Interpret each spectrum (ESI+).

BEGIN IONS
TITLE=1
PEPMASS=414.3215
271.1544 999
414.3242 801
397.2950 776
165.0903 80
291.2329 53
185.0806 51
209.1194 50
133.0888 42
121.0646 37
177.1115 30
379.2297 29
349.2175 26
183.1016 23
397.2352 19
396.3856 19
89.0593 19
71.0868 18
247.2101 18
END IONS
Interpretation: Losses from the precursor: NH3 to 397.2950. Tentative formulas, best first: C23H44NO5+ (score 0.89, explains 73%). Assuming C23H44NO5+: fragment formulas: 397.2950 C23H41O5+, 271.1544 C14H23O5+, 185.0806 C9H13O4+, 165.0903 C10H13O2+. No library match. Retention 9.3 min.

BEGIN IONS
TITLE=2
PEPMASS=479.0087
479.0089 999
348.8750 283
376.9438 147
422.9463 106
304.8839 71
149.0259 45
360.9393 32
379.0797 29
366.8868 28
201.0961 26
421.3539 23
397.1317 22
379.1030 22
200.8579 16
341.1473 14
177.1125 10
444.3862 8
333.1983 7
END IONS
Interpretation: Likely inorganic or metal-containing ion. Retention 9.0 min.

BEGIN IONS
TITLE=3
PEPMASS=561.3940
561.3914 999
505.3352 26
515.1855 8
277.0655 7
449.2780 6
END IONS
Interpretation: C28H58NaO9+; most likely C28H58O9 as [M+Na]+. No structure assigned. This ion alone may not settle the call. Retention 9.3 min.
Peaks:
- 561.3914 = C28H58NaO9+ (precursor)
- 505.3352 = C24H50NaO9+ (loss of C4H8)

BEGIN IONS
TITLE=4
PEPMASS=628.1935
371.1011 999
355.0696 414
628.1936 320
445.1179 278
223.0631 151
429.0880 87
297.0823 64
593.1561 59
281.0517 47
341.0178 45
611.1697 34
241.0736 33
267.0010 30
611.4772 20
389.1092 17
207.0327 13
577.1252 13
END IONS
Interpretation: Likely siloxane background ion. Retention 9.5 min.

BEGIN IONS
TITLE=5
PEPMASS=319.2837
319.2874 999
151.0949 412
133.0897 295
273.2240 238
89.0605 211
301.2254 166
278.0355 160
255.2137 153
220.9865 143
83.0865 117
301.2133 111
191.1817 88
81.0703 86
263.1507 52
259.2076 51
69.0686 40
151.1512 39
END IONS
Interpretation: C18H39O4+; most likely C18H38O4 as [M+H]+. No structure assigned. Retention 9.3 min.

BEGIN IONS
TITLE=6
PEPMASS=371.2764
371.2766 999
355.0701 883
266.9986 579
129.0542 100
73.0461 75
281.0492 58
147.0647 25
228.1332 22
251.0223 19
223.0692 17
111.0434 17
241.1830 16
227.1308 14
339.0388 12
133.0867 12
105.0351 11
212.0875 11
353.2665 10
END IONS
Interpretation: Likely siloxane background ion. Retention 9.2 min.

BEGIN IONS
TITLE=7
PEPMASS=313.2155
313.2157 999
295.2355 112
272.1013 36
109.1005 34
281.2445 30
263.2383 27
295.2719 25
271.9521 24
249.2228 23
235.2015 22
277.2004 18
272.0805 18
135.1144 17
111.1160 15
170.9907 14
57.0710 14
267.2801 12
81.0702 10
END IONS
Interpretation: Small ions: 111.1160 C8H15+, 109.1005 C8H13+, 81.0702 C6H9+. No formula scored well. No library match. Retention 9.4 min.

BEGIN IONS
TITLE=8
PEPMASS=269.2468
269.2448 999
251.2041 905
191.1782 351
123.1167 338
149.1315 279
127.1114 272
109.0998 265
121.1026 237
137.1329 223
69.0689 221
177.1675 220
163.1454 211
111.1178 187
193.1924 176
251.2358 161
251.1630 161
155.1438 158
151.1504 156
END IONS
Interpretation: Ion formula C17H33O2+; adduct and structure open. Retention 9.0 min.

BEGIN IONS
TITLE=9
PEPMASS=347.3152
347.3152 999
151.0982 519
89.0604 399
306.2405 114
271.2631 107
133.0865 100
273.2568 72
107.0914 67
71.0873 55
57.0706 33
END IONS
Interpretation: Ion formula C20H43O4+; adduct and structure open. Retention 9.5 min.

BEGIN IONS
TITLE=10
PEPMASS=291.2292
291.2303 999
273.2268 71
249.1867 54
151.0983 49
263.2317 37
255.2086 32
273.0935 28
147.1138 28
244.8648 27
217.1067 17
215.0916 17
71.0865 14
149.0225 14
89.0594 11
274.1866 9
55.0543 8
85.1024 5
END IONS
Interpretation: Ion formula C17H32NaO2+; adduct and structure open. This ion alone may not settle the call. Retention 9.0 min.

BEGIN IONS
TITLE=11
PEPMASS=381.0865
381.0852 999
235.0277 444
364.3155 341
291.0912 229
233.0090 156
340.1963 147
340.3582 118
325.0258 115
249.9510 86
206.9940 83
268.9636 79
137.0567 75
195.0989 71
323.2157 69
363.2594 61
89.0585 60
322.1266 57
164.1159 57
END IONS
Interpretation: Losses from the precursor: C6H10O4 to 235.0277. Small ions: 89.0585 C4H9O2+. No formula scored well. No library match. Retention 9.0 min.

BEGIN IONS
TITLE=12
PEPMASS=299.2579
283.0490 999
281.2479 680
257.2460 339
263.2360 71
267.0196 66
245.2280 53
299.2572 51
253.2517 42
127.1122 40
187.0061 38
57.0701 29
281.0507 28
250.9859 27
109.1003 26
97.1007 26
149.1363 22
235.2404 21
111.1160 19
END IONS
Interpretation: Tentative composition C18H35O3+. Retention 9.2 min.
Peaks:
- 299.2572 = C18H35O3+ (precursor)
- 281.2479 = C18H33O2+ (loss of H2O)
- 263.2360 = C18H31O+ (loss of 2 H2O)
- 257.2460 = C16H33O2+ (loss of C2H2O)
- 253.2517 = C17H33O+ (loss of CH2O2)

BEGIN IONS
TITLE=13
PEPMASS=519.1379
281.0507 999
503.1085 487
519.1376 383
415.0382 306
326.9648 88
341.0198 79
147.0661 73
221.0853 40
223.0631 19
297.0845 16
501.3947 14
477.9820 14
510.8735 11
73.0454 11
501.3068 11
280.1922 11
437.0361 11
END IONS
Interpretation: Likely siloxane background ion. Retention 9.4 min.

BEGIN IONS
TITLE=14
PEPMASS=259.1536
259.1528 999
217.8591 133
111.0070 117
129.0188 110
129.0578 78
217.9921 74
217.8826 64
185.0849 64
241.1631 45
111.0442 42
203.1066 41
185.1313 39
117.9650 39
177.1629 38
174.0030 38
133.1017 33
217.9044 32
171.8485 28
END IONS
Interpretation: Small ions: 133.1017 C10H13+, 129.0188 C5H5O4+, 111.0442 C6H7O2+. No formula scored well. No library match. Retention 9.3 min.

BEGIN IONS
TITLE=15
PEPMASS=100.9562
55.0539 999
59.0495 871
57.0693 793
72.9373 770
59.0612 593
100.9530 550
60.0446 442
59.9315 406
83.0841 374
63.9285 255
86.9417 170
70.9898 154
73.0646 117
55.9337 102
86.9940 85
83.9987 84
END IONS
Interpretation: Losses from the precursor: CH3NO to 55.9337. No formula scored well. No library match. Retention 9.5 min.

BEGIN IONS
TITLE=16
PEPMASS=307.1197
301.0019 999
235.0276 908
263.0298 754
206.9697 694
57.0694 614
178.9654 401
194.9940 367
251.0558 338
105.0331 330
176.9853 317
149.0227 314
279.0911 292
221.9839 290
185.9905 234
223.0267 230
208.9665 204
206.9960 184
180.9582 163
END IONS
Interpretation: Losses from the precursor: C4H8 to 251.0558. Small ions: 57.0694 C4H9+. No formula scored well. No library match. Retention 9.0 min.

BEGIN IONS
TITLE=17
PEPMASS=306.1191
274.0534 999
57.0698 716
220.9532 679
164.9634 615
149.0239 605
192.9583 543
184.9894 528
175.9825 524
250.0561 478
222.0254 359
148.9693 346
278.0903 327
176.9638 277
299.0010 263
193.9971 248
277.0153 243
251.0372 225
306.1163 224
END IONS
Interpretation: Losses from the precursor: C4H8 to 250.0561. Small ions: 57.0698 C4H9+. No formula scored well. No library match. Retention 9.0 min.

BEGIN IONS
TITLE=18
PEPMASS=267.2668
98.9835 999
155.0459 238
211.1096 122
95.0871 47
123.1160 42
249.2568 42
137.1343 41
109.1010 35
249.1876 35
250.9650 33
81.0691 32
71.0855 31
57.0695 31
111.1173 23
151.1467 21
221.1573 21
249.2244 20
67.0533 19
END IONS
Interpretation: Tentative composition C18H35O+. Possibly formed in the source. Some main peaks are unassigned, so the spectrum may be mixed. Retention 9.1 min.

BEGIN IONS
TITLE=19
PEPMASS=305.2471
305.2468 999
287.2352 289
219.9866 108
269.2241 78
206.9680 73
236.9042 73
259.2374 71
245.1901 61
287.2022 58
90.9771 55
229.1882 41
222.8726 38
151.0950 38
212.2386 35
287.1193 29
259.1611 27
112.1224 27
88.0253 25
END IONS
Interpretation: C20H33O2+; most likely C20H32O2 as [M+H]+. No structure assigned. Retention 9.1 min.

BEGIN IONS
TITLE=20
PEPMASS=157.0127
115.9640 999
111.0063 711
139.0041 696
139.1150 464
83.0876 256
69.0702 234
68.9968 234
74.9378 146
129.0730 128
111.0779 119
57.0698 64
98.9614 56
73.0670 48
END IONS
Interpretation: C6H5O5+; most likely C6H4O5 as [M+H]+. No structure assigned. Retention 9.3 min.

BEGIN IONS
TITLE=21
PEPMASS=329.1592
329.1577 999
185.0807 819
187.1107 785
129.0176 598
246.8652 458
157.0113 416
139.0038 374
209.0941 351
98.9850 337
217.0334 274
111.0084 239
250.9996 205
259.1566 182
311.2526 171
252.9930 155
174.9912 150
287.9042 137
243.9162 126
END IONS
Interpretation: Tentative composition C16H25O7+. Retention 9.4 min.

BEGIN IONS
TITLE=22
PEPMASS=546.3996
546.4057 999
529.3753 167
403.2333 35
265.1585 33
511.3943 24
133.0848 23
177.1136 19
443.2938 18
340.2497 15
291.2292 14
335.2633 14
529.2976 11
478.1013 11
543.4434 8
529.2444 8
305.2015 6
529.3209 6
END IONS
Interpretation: No formula scored well. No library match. Retention 9.3 min.

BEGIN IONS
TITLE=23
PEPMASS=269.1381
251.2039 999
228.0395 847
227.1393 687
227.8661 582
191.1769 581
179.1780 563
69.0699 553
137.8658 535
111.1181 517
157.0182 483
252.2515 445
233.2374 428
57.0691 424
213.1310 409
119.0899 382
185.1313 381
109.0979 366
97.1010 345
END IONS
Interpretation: Tentative composition C14H21O5+. The call may need more than this one scan. Retention 9.3 min.

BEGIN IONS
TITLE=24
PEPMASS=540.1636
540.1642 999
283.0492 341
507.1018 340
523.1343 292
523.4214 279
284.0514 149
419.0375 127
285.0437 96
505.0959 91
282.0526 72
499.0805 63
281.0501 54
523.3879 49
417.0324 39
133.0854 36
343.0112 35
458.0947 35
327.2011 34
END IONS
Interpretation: Losses from the precursor: NH3 to 523.1343. Tentative formulas, best first: C17H31N3NaO15+ (score 0.61, explains 60%); C23H30N3O10S+ (score 0.24, explains 60%); C29H27NNaO8+ (score 0.13, explains 57%). If right, neutral C17H31N3O15, [M+Na]+. Assuming C17H31N3NaO15+: assigned ions: 523.1343 C17H28N2NaO15+, 327.2011 C14H31O8+, 281.0501 C9H13O10+, 133.0854 C6H13O3+. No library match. Retention 9.2 min.

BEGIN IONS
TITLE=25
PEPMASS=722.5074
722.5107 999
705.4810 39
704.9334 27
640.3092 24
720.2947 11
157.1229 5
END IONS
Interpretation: Losses from the precursor: NH3 to 705.4810. Small ions: 157.1229 C9H17O2+. No formula scored well. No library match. Retention 9.2 min.

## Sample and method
Source: Escherichia coli
Mass spectrometer: TripleTOF 6600
Strain: W3110
Time: 5 h (logarithmic phase)
Project: Multi-omics of E coli W3110 microbeMASST submission
